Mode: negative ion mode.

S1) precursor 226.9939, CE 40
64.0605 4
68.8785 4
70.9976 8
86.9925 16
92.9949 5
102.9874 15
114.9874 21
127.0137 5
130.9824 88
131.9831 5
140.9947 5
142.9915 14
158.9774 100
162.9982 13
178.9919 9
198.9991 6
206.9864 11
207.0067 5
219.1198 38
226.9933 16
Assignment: Tentative composition C5H2F7O2-. This spectrum alone may not be enough to confirm it. Much of the strong signal is not assigned to this ion. The spectrum may be mixed. Retention time: 434 s.

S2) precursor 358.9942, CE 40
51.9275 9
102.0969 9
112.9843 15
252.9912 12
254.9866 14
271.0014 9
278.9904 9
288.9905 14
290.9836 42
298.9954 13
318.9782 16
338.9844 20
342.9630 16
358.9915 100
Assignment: Reads as inorganic or metal-containing ion. A better scan would help confirm this. (p = 0.78). Retention time: 435 s.

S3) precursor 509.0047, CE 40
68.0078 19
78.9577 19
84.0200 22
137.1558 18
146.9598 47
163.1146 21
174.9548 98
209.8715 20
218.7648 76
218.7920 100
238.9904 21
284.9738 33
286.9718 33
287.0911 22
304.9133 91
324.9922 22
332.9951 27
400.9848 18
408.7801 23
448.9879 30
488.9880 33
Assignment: Reads as inorganic or metal-containing ion. (p = 0.65) The spectrum may be mixed. Retention time: 435 s.

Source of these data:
Organism: Edwardsiella tarda
Acquired on: Agilent 6470A
Preparation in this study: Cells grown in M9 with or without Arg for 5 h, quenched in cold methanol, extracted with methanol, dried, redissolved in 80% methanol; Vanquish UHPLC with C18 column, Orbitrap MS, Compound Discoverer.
Medium: M9 minimal medium
Time: 5 h
Treatment: exogenous L-arginine
Strain: ATCC 15947
Material: Bacterial cells
Study: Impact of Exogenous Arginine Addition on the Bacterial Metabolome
